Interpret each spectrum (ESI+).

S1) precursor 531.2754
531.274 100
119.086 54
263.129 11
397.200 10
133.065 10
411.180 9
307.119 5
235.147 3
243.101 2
By mass alone: 119.086 C9H11+. Formula candidates: C33H39O6+ (95% of fragment height). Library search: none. Retention time: 3.0 min.

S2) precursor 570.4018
377.342 100 C25H45O2+ loss of C6H11NO6
570.400 34 precursor
517.353 18 C31H49O6+ loss of 2 H2O + NH3
553.375 9 C31H53O8+ loss of NH3
401.343 6 C27H45O2+ loss of C4H11NO6
443.355 4
419.352 4
442.346 3
Tentatively CCCCCCCCCCCCCCCCCCCc1cc(O)cc(OC2OC(C(=O)O)C(O)C(O)C2O)c1 or a related isomer (C31H52O8, [M+NH4]+). Retention time: 3.0 min.
Possible structures for C31H52O8 [M+NH4]+ (probability): 0.70 CCCCCCCCCCCCCCCCCCCc1cc(O)cc(OC2OC(C(=O)O)C(O)C(O)C2O)c1; 0.30 other

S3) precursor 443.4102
407.387 100 C27H51O2+ loss of 2 H2O
443.404 39
425.398 36 C27H53O3+ loss of H2O
283.268 14
371.372 11
323.227 10
265.251 9
389.371 8
297.269 8
291.266 7
111.116 7 C8H15+
100.115 6
323.302 6
161.133 6 C12H17+
Ion formula C27H55O4+; adduct and structure open. A better scan would help confirm this. Retention time: 3.0 min.

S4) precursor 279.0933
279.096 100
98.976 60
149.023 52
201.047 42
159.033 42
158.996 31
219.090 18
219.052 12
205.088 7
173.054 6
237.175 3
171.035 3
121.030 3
Ion formula C18H16OP+; adduct and structure open. Much of the strong signal is not assigned to this ion. Retention time: 3.1 min.

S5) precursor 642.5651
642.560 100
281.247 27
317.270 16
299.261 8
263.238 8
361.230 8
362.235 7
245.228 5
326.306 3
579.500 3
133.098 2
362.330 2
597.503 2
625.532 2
Formula candidates: C38H76NO6+ (64% of fragment height). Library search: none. Retention time: 2.9 min.

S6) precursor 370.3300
88.113 100 C5H14N+
88.077 15 C4H10NO+
353.338 15
325.293 7
100.112 6 C6H14N+
163.152 5
310.164 4
Best ion formula, uncertain: C22H44NO3+. Retention time: 3.0 min.

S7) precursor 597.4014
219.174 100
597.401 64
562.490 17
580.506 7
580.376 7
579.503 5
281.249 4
Formula candidates: C34H53N4O5+ (64% of fragment height). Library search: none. Retention time: 3.3 min.

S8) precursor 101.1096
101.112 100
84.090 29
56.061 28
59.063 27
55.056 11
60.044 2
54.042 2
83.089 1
Mass differences fit C3H6 to 59.063. No confident formula. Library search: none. Retention time: 3.0 min.

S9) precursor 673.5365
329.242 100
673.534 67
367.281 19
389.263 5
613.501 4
Formula candidates: C37H73N2O8+ (94% of fragment height). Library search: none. Retention time: 3.2 min.

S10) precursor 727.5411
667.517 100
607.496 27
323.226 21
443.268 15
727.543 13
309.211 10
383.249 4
Formula candidates: C40H76N2O7P+ (89% of fragment height). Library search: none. Retention time: 3.2 min.

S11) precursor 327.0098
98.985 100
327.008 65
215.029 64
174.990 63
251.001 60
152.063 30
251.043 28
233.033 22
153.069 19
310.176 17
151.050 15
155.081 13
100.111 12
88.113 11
Best ion formula, uncertain: C9H19Cl3O4P+. A better scan would help confirm this. Retention time: 2.9 min.

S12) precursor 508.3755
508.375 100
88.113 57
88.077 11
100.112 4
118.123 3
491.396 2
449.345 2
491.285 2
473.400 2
By mass alone: 100.112 C6H14N+, 88.113 C5H14N+, 88.077 C4H10NO+. Formula candidates: C28H50N3O5+ (47% of fragment height). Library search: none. Retention time: 3.3 min.

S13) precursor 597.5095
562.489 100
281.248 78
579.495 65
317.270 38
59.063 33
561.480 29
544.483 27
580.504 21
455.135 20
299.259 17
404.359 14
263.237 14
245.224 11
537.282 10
Best ion formula, uncertain: C36H69O6+. Retention time: 2.9 min.

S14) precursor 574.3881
574.386 100 precursor
515.312 24 C25H49NaO7P+ loss of C3H9N
557.459 7
100.113 3 C6H14N+
104.108 2 C5H14NO+
369.338 2 C23H45O3+
539.452 2
146.982 1 C2H5NaO4P+
557.289 1
445.228 1
514.226 1
539.424 1
279.236 1
88.114 1
C28H58NNaO7P+; most likely C28H58NO7P as [M+Na]+. No structure assigned. Likely class: Glycerophospholipids. A better scan would help confirm this. Retention time: 3.3 min.

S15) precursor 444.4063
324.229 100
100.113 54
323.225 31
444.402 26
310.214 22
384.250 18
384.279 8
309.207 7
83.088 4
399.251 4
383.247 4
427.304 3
Best ion formula, uncertain: C26H54NO4+. This spectrum alone may not be enough to confirm it. Much of the strong signal is not assigned to this ion. Retention time: 3.1 min.

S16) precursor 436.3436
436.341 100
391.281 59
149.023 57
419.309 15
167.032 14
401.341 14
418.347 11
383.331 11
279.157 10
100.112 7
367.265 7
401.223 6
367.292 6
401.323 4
Best ion formula, uncertain: C26H46NO4+. A better scan would help confirm this. Retention time: 3.1 min.

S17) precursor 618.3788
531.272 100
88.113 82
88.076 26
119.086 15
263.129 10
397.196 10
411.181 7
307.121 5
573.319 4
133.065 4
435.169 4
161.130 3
By mass alone: 119.086 C9H11+, 88.113 C5H14N+, 88.076 C4H10NO+. Formula candidates: C38H52NO6+ (87% of fragment height). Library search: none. Retention time: 3.0 min.

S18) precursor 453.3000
327.288 100 C20H39O3+ loss of C2H7O4P
435.286 39 C22H44O6P+ loss of H2O
165.035 5
417.377 4
127.018 4
354.208 4
107.969 3
271.266 3
Best ion formula, uncertain: C22H46O7P+. A better scan would help confirm this. Retention time: 3.2 min.

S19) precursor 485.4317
485.430 100 precursor
100.113 40 C6H14N+
324.225 6
323.229 5
365.216 5
88.112 4 C5H14N+
59.063 4
468.413 3
244.187 3
101.116 3
468.422 2
432.399 2
425.216 2
83.083 2
Best ion formula, uncertain: C28H57N2O4+. A better scan would help confirm this. Retention time: 3.1 min.

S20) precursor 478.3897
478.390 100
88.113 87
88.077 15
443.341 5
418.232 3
Best ion formula, uncertain: C29H52NO4+. A better scan would help confirm this. Retention time: 2.9 min.

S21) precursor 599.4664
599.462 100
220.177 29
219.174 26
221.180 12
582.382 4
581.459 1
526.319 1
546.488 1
Best ion formula, uncertain: C36H64NaO5+. Another ion of the same compound would help confirm this. Retention time: 3.2 min.

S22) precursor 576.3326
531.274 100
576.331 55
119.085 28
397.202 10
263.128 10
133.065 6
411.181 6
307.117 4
Mass differences fit C2H7N to 531.274. By mass alone: 119.085 C9H11+. Formula candidates: C35H46NO6+ (94% of fragment height). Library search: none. Retention time: 3.0 min.

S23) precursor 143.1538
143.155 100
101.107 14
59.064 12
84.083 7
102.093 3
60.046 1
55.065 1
C8H19N2+; most likely C8H18N2 as [M+H]+. No structure assigned. Retention time: 2.9 min.

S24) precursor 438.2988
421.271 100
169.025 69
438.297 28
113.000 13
Mass differences fit NH3 to 421.271. Formula candidates: C21H45NO6P+ (88% of fragment height); C26H41NNaO3+ (88% of fragment height). If C21H45NO6P+: assigned ions: 421.271 C21H42O6P+, 169.025 C4H10O5P+, 113.000 CH6O4P+. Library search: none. Retention time: 3.2 min.

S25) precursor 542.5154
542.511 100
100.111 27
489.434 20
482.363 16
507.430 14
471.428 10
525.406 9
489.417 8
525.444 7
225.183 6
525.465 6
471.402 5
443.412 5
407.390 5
By mass alone: 100.111 C6H14N+. No confident formula. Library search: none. Retention time: 3.0 min.

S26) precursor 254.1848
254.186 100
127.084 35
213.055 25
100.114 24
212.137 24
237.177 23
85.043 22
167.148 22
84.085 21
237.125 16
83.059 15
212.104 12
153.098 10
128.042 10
Mass differences fit C3H6 to 212.137. No confident formula. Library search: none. Retention time: 3.0 min.

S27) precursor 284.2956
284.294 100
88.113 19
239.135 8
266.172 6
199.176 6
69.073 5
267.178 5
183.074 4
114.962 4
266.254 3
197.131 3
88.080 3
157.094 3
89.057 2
Best ion formula, uncertain: C18H38NO+. Retention time: 3.0 min.

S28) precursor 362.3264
327.291 100 C20H39O3+ loss of H2O + NH3
345.302 54 C20H41O4+ loss of NH3
253.254 27 C17H33O+ loss of C3H11NO3
362.328 15 precursor
271.263 8 C17H35O2+ loss of C3H9NO2
57.073 4
95.087 4 C7H11+
71.088 4
109.101 3
85.103 3
Probably MG 17:0, C20H40O4, as [M+NH4]+. Retention time: 3.1 min.

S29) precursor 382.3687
100.113 100 C6H14N+
382.366 59 precursor
365.297 11
83.087 11
365.332 7
88.114 5
212.100 4
364.366 4
197.128 3
55.058 3
Best ion formula, uncertain: C24H48NO2+. A better scan would help confirm this. Retention time: 3.0 min.

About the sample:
Source: Homo sapiens
Treatment: peak exercise
Material: plasma
Method: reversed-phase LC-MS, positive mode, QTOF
Clinical group: healthy control
Project: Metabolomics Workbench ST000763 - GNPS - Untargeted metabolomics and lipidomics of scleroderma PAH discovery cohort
